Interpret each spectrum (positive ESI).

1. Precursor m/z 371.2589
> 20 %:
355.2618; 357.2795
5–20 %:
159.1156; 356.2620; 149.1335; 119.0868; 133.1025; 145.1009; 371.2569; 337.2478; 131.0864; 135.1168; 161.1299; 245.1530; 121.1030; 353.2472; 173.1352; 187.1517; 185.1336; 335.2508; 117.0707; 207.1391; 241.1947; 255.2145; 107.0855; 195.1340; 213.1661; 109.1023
Best ion formula, uncertain: C24H35O3+. This scan alone may not settle the call. Retention time: 6.0 min.

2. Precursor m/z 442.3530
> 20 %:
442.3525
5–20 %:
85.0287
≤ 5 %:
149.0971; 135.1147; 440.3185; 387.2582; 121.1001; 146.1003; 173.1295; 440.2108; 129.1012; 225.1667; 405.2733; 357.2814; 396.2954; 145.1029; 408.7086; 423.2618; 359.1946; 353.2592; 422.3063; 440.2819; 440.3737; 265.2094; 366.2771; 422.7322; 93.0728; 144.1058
Best ion formula, uncertain: C25H48NO5+. Retention time: 6.1 min.

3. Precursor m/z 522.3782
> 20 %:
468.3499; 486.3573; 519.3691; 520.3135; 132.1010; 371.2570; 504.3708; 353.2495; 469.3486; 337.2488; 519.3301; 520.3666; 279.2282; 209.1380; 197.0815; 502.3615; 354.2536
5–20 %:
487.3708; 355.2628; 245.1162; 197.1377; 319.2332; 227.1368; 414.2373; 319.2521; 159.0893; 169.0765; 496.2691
Best ion formula, uncertain: C30H52NO6+. Retention time: 6.1 min.

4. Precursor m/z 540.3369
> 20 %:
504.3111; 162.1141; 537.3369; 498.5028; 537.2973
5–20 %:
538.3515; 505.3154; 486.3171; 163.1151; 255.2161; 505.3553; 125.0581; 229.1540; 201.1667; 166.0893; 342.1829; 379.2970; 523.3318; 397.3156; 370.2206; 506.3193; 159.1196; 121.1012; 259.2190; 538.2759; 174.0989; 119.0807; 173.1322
Best ion formula, uncertain: C29H50NO6S+. Retention time: 6.1 min.

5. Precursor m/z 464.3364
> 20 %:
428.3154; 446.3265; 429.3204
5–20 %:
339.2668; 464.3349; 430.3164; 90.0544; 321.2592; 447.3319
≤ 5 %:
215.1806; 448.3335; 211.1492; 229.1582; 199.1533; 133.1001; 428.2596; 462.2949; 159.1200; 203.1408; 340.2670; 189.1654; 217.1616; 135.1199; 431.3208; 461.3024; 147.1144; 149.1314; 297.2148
Likely formula C27H45NO5 ([M+H]+, ion C27H46NO5+). This scan alone may not settle the call. Confidence 0.86. Retention time: 6.1 min.
Peak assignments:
- 90.0544: C3H8NO2+
- 339.2668: C24H35O+
- 428.3154: C27H42NO3+
- 446.3265: C27H44NO4+
- 464.3349: C27H46NO5+ (precursor)

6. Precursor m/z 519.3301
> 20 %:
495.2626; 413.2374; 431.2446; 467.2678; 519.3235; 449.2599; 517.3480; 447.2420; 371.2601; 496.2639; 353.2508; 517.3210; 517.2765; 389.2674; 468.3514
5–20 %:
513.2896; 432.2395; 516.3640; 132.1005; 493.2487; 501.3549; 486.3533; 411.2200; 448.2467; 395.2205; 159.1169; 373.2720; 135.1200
Best ion formula, uncertain: C30H47O7+. This scan alone may not settle the call. Much of the strong signal is not assigned to this ion. Retention time: 6.1 min.

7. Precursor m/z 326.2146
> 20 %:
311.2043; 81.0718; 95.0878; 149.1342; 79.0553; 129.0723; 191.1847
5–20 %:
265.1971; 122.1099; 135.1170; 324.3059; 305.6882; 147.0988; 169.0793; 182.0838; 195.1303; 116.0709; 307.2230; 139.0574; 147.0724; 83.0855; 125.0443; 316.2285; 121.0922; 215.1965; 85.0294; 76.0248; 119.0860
Best ion formula, uncertain: C18H32NO2S+. Retention time: 6.1 min.

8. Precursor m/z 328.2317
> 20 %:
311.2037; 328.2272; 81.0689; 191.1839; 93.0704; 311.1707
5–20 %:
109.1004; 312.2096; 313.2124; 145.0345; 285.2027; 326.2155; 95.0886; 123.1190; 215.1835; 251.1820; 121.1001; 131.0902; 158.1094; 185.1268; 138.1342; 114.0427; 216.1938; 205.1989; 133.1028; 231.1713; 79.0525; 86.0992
Losses from the precursor: NH3 to 311.2037. Low-mass fragments fit 109.1004 C8H13+, 93.0704 C7H9+. Formula: undetermined. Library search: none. Retention time: 6.1 min.

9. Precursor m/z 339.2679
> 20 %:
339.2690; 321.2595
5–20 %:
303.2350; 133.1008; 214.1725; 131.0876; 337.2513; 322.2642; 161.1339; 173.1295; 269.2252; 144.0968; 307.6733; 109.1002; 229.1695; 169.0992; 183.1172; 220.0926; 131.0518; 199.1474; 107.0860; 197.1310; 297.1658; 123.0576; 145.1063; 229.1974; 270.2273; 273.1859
Best ion formula, uncertain: C24H35O+. This ion alone may not settle the call. Retention time: 6.2 min.

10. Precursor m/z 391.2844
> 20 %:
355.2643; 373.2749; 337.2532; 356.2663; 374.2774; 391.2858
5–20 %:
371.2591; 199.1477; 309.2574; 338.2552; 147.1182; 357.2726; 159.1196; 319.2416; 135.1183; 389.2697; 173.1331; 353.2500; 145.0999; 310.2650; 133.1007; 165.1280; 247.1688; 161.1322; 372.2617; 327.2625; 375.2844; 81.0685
Tentatively 12-Ketolithocholic acid, CC(CCC(=O)O)C1CCC2C3CCC4CC(O)CCC4(C)C3CC(=O)C12C (C24H38O4, [M+H]+). Confidence 0.50. Retention time: 6.2 min.
Peak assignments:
- 133.1007: C10H13+
- 161.1322: C12H17+
- 165.1280: C11H17O+
- 173.1331: C13H17+
- 199.1477: C15H19+
- 247.1688: C16H23O2+
- 309.2574: C23H33+
- 319.2416: C24H31+
- 337.2532: C24H33O+
- 355.2643: C24H35O2+
- 373.2749: C24H37O3+
- 391.2858: C24H39O4+ (precursor)
Candidates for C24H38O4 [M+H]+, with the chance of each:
- 12-Ketolithocholic acid, CC(CCC(=O)O)C1CCC2C3CCC4CC(O)CCC4(C)C3CC(=O)C12C, p=50%
- CC(CCC(=O)O)C1CCC2C3CCC4CCCCC4(C)C3C(=O)C(O)C12C, p=7%
- 3beta-Hydroxy-11-oxo-5beta-cholan-24-oic Acid, CC(CCC(=O)O)C1CCC2C3CCC4CC(O)CCC4(C)C3C(=O)CC12C, p=4%
- 3a,7k-chenodeoxy-cholic-acid, CC(CCC(=O)O)C1CCC2C3C(=O)CC4CC(O)CCC4(C)C3CCC12C, p=4%
- 7beta-Hydroxy-12-oxo-5beta-cholan-24-oic Acid, CC(CCC(=O)O)C1CCC2C3C(O)CC4CCCCC4(C)C3CC(=O)C12C, p=4%
- other, p=31%

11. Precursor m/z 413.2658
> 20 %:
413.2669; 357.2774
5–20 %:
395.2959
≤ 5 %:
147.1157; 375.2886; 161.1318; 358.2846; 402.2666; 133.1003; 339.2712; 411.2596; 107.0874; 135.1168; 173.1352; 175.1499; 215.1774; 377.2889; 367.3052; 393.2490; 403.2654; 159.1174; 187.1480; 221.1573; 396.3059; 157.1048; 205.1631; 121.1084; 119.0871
Best ion formula, uncertain: C24H38NaO4+. Confidence 0.68. Retention time: 6.2 min.
Peak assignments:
- 133.1003: C10H13+
- 135.1168: C10H15+
- 147.1157: C11H15+
- 159.1174: C12H15+
- 161.1318: C12H17+
- 187.1480: C14H19+
- 413.2669: C24H38NaO4+ (precursor)
Candidates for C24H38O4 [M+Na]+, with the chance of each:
- Apocholic acid, CC(CCC(=O)O)C1CCC2=C3CCC4CC(O)CCC4(C)C3CC(O)C21C, p=25%
- 3beta,6beta-Dihydroxychol-4-en-24-oic Acid, CC(CCC(=O)O)C1CCC2C3CC(O)C4=CC(O)CCC4(C)C3CCC12C, p=4%
- other, p=71%

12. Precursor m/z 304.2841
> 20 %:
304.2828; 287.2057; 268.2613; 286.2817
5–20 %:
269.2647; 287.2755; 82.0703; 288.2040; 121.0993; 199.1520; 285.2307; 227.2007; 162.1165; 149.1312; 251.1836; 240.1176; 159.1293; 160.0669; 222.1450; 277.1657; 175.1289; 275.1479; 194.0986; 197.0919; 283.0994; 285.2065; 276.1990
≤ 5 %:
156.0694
The ion is C17H38NO3+. This scan alone may not settle the call. Retention time: 6.2 min.

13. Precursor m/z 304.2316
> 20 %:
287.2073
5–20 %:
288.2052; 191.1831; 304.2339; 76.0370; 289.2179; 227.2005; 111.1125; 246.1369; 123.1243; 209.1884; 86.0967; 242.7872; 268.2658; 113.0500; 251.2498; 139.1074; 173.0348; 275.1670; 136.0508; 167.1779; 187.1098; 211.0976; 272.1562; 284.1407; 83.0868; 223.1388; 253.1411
Low-mass fragments fit 86.0967 C5H12N+. Formula: undetermined. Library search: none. Retention time: 6.3 min.

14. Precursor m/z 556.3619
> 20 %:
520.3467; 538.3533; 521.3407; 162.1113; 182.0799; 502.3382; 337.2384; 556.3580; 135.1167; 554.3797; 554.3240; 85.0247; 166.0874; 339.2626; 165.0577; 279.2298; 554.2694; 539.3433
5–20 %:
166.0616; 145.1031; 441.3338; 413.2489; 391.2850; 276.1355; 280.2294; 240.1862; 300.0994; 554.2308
Best ion formula, uncertain: C33H50NO6+. This scan alone may not settle the call. Retention time: 6.3 min.

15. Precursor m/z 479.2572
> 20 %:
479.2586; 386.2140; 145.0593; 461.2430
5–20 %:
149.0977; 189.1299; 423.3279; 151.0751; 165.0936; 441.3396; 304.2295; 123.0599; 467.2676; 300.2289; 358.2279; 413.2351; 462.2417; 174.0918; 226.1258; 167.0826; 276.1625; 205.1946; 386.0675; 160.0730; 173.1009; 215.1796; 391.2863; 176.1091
Best ion formula, uncertain: C25H39N2O5S+. This scan alone may not settle the call. Retention time: 6.3 min.

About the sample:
Organism or sample type: Mus musculus
Acquired on: maXis
Preparation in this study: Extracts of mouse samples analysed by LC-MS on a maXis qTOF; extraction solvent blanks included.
Sample metadata: genotype: Cd8a knockout; model: STAM
Data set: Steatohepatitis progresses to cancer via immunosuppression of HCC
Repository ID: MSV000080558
